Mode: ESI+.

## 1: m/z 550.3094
97.060 3
107.085 3 C8H11+
133.101 4 C10H13+
186.112 4 C9H16NO3+
201.163 4 C15H21+
245.187 4
293.126 4
311.138 5
357.199 4
368.106 3 C18H19NNaO6+
391.158 4
423.224 3
492.309 4
532.304 45 C31H43NNaO5+
533.294 5
533.327 9
534.318 3
550.309 100 precursor
Which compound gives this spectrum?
Best ion formula, uncertain: C31H45NNaO6+. Another ion of the same compound would help confirm this. Estimated probability 0.71. Elutes at 6.1 min.

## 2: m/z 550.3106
177.119 1
211.144 1
215.172 2
340.271 1
494.313 2
514.285 2
532.301 28 C31H43NNaO5+
533.305 12
548.257 3
550.310 100 precursor
What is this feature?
Best ion formula, uncertain: C31H45NNaO6+. Estimated probability 0.75. Elutes at 6.5 min.
Ranked candidates for C31H45NO6 [M+Na]+: 14% CC(CCC(=O)Nc1ccc(O)c(C(=O)O)c1)C1CCC2C3CCC4CC(O)CCC4(C)C3CC(O)C12C (in silico); 86% none of these

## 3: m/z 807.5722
123.049 5
123.072 7
180.100 10
239.091 6 C12H15O5+
273.145 5
331.185 5 C18H28NaO4+
332.116 5
387.189 5
406.225 6
415.279 100
416.278 40
417.288 12
436.180 5
439.169 5
444.291 6
459.311 5 C28H43O5+
489.264 6
633.076 5
Best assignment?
Best ion formula, uncertain: C48H80NaO8+. Estimated probability 0.84. Elutes at 5.9 min.

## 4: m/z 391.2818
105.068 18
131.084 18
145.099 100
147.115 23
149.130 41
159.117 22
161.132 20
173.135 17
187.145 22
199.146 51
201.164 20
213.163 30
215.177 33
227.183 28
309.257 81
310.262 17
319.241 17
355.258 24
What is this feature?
Tentatively 12-Ketolithocholic acid, CC(CCC(=O)O)C1CCC2C3CCC4CC(O)CCC4(C)C3CC(=O)C12C (C24H38O4, [M+H]+). Much of the strong signal is not assigned to this ion. Elutes at 6.0 min.

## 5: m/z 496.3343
115.074 4 C6H11O2+
124.995 5
137.057 4
179.065 5
184.071 100
185.074 5
200.158 5
205.039 4
223.090 5
263.123 5
309.156 7
313.265 6
314.282 6 C22H36N+
377.202 5
461.243 40
462.236 8
479.252 48
480.250 5
Annotation?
Best ion formula, uncertain: C24H51NO7P+. Estimated probability 0.71. Elutes at 6.6 min.

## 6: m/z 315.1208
105.034 95 C7H5O+ benzoyl
115.058 4
121.099 5 C9H13+
149.059 100 C9H9O2+
150.062 11
247.136 4
Best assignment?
[M+H]+ of C18H18O5, probably Diethylene glycol dibenzoate, O=C(OCCOCCOC(=O)c1ccccc1)c1ccccc1. Estimated probability 0.82. Elutes at 6.3 min.
Ranked candidates for C18H18O5 [M+H]+: 82% Diethylene glycol dibenzoate, O=C(OCCOCCOC(=O)c1ccccc1)c1ccccc1; 18% none of these

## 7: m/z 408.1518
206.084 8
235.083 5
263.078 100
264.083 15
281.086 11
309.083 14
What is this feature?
Ion C22H22N3O5+, likely [M+H]+ of C22H21N3O5; structure open. Estimated probability 0.90. Elutes at 5.4 min.
Ranked candidates for C22H21N3O5 [M+H]+: 23% CC(C)C(NC(=O)c1cc2c([nH]c3ccccc32)c(-c2ccc(CO)o2)n1)C(=O)O (in silico); 77% none of these

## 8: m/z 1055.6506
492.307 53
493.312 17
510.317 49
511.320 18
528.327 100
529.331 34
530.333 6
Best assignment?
Ion formula C62H91N2O12+; adduct and structure open. Elutes at 6.5 min.

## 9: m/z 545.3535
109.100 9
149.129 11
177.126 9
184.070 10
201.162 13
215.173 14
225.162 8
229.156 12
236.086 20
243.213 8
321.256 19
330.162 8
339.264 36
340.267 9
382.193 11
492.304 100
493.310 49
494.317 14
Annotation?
Ion formula C31H49N2O6+; adduct and structure open. A better scan would help confirm this. Elutes at 6.5 min.

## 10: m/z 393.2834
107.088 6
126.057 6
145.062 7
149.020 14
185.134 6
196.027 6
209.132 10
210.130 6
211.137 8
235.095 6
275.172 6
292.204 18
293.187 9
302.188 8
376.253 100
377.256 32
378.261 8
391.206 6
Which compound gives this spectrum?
Ion formula C21H37N4O3+; adduct and structure open. A better scan would help confirm this. Elutes at 5.9 min.

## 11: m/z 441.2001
171.117 5 C13H15+
193.078 4
212.150 6
254.200 5
271.200 4
361.190 14 C23H25N2O2+
377.182 8
385.310 5
405.178 100 C24H25N2O4+
406.184 14
407.177 8
423.186 99 C24H27N2O5+
424.189 18
425.195 5
441.195 12
Best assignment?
Ion C24H29N2O6+, likely [M+H]+ of C24H28N2O6; structure open. Estimated probability 0.72. Elutes at 5.3 min.

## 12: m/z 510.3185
119.084 24 C9H11+
133.100 29 C10H13+
135.116 34 C10H15+
136.040 27 C7H6NO2+
147.115 50 C11H15+
149.132 30 C11H17+
159.116 35 C12H15+
161.132 27 C12H17+
177.127 32 C12H17O+
187.147 47 C14H19+
201.163 84 C15H21+
215.178 72 C16H23+
218.080 60 C12H12NO3+
236.090 100 C12H14NO4+
250.107 25 C13H16NO4+
321.254 46 C24H33+
339.266 80 C24H35O+
492.307 87 C31H42NO4+
What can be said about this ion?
Best ion formula, uncertain: C31H44NO5+. Estimated probability 0.70. Elutes at 6.1 min.
Ranked candidates for C31H45NO6 [M+H-H2O]+: 20% CC(CCC(=O)Nc1ccc(O)c(C(=O)O)c1)C1CCC2C3CCC4CC(O)CCC4(C)C3CC(O)C12C (in silico); 80% none of these

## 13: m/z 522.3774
86.097 29 C5H12N+
132.101 47 C6H14NO2+
159.112 19
173.129 17
199.149 21
209.131 40 C16H17+
213.166 28
214.143 37 C11H20NO3+
225.160 18
227.143 48 C16H19O+
227.181 36 C17H23+
229.151 18
319.241 65
320.242 18
337.250 100
338.252 56 C16H36NO6+
468.342 60
469.348 31 C27H49O6+
Best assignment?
Ion formula C30H52NO6+; adduct and structure open. Class: Steroids and steroid derivatives. A better scan would help confirm this. Estimated probability 0.98. Elutes at 5.7 min.

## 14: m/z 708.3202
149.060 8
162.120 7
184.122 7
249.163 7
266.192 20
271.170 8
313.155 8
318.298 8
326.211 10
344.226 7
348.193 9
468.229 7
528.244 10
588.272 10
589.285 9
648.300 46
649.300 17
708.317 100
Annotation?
Losses from the precursor: C2H4O2 to 648.300. Elutes at 6.3 min.

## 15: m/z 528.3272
135.116 14 C10H15+
147.116 12 C11H15+
149.131 12 C11H17+
161.131 15 C12H17+
177.126 10 C12H17O+
201.162 16 C15H21+
211.146 13 C16H19+
215.177 25 C16H23+
218.079 11 C12H12NO3+
229.157 18 C16H21O+
229.193 11 C17H25+
236.089 38 C12H14NO4+
297.255 10 C22H33+
321.255 28 C24H33+
339.265 58 C24H35O+
340.268 15
492.305 100 C31H42NO4+
493.309 35
Annotation?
Ion formula C31H46NO6+; adduct and structure open. Class: Steroids and steroid derivatives. A better scan would help confirm this. Estimated probability 0.94. Elutes at 6.5 min.

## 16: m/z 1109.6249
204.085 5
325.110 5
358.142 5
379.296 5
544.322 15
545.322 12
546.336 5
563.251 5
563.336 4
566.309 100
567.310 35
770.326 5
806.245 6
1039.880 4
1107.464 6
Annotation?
Ion formula C62H90N2NaO14+; adduct and structure open. Another ion of the same compound would help confirm this. Much of the strong signal is not assigned to this ion. Elutes at 5.2 min.

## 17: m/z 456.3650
121.099 19 C9H13+
129.087 13
133.100 25 C10H13+
145.100 23 C11H13+
159.116 20 C12H15+
173.132 18 C13H17+
175.147 15 C13H19+
185.132 18 C14H17+
187.150 13
199.149 15 C15H19+
201.162 14 C15H21+
213.161 26 C16H21+
227.179 26 C17H23+
229.192 12
323.267 12
367.297 19 C26H39O+
385.307 100 C26H41O2+
386.314 37
What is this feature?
Likely CC(CCC(O)CCO)C1CCC2C3C(O)CC4CC(O)CCC4(C)C3CC(O)C12C or a close isomer (C26H46O5, [M+NH4]+). Class: Steroids and steroid derivatives. Estimated probability 0.76. Elutes at 5.3 min.
Ranked candidates for C26H46O5 [M+NH4]+: 37% CC(CCC(O)CCO)C1CCC2C3C(O)CC4CC(O)CCC4(C)C3CC(O)C12C; 25% CC(O)C(O)CCC(C)C1CCC2C3C(O)CC4CC(O)CCC4(C)C3CC(O)C12C; 5% CCC(O)CCC1(C)CCC(O)C2C1CC(O)C1(C)C(C(C)CC(C)C(=O)O)CCC21; 5% CC(CC(O)CCCO)C1CCC2C3C(O)CC4CC(O)CCC4(C)C3CC(O)C12C; 28% none of these

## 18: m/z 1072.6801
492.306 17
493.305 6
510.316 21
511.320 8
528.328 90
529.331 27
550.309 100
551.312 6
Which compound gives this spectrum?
Best ion formula, uncertain: C62H94N3O12+. Another ion of the same compound would help confirm this. Much of the strong signal is not assigned to this ion. Elutes at 6.5 min.

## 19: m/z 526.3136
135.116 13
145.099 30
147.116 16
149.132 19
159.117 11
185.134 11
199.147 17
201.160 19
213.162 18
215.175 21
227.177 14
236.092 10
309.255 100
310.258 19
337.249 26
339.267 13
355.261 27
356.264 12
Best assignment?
Small ions: 159.117 C12H15+. Elutes at 6.2 min.

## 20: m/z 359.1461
77.040 6
105.033 100 C7H5O+ benzoyl
106.033 10
107.088 8
109.104 7
119.082 6
131.085 5 C10H11+
139.113 6
145.096 6
147.103 7
149.059 82 C9H9O2+
150.061 22
165.031 6
196.120 8
214.165 7
270.047 6
Annotation?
[M+H]+ of C20H22O6, probably Triethylene glycol dibenzoate, O=C(OCCOCCOCCOC(=O)c1ccccc1)c1ccccc1. A better scan would help confirm this. Estimated probability 0.73. Elutes at 6.4 min.
Ranked candidates for C20H22O6 [M+H]+: 73% Triethylene glycol dibenzoate, O=C(OCCOCCOCCOC(=O)c1ccccc1)c1ccccc1; 3% 2-[2-[2-(2-benzoyloxyethoxy)ethoxy]ethyl]benzoic acid, O=C(OCCOCCOCCc1ccccc1C(=O)O)c1ccccc1; 24% none of these

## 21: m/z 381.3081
105.071 38 C8H9+
107.050 22 C7H7O+
133.104 20
135.079 67 C9H11O+
149.059 20 C9H9O2+
149.094 33 C10H13O+
151.074 100 C9H11O2+
163.073 82
163.107 25 C6H15N2O3+
164.078 33
187.113 30
205.153 19 C9H21N2O3+
229.196 21
247.202 34 C12H27N2O3+
275.199 48
346.271 97 C22H36NO2+
347.275 24
363.299 60 C22H39N2O2+
What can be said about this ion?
Best ion formula, uncertain: C22H41N2O3+. Estimated probability 0.55. Elutes at 5.4 min.

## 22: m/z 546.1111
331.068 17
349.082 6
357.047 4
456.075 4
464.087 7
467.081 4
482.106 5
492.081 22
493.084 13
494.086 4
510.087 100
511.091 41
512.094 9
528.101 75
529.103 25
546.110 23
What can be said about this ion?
Ion C27H20N3O10+, likely [M+H]+ of C27H19N3O10; structure open. Elutes at 5.3 min.

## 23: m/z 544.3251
136.040 23 C7H6NO2+
154.052 20
159.117 26 C12H15+
199.150 26
201.166 17
211.148 16 C16H19+
213.163 32 C16H21+
236.092 31 C12H14NO4+
319.241 19 C24H31+
337.253 100 C24H33O+
355.262 24 C24H35O2+
490.296 41 C31H40NO4+
492.084 21
508.307 22 C31H42NO5+
509.309 15
510.096 48
511.098 18
528.104 43
Best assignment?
Ion C31H46NO7+, likely [M+H]+ of C31H45NO7; structure open. Class: Steroids and steroid derivatives. A better scan would help confirm this. Estimated probability 0.85. Elutes at 5.6 min.
Ranked candidates for C31H45NO7 [M+H]+: 14% CC(CCC(=O)Nc1ccc(O)c(C(=O)O)c1)C1CCC2C3C(O)CC4CC(O)CCC4(C)C3CC(O)C12C (in silico); 86% none of these

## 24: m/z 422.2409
108.081 9 C7H10N+
130.064 100 C9H8N+
131.069 8
168.101 35 C9H14NO2+
180.100 30 C10H14NO2+
What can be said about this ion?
Ion C25H32N3O3+, likely [M+H]+ of C25H31N3O3; structure open. Estimated probability 0.89. Elutes at 5.4 min.

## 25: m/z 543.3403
145.102 14 C11H13+
149.130 8
201.164 11 C15H21+
215.180 18 C16H23+
247.164 9 C11H23N2O4+
259.172 10
309.257 100 C23H33+
310.260 33
337.247 25 C19H33N2O3+
355.259 22 C19H35N2O4+
356.252 8
423.159 9
492.305 19
508.316 10
510.087 10
511.102 10
526.316 10 C31H44NO6+
528.109 23
Annotation?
Best ion formula, uncertain: C31H47N2O6+. A better scan would help confirm this. Estimated probability 0.73. Elutes at 6.2 min.

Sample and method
Organisms in the study include: Homo sapiens, Bacteria
Instrument: Orbitrap Fusion
Preparation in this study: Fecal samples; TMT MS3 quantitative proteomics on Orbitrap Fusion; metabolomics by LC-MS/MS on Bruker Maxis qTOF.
Dataset: UC Severity Multiomics MSV000082094
MassIVE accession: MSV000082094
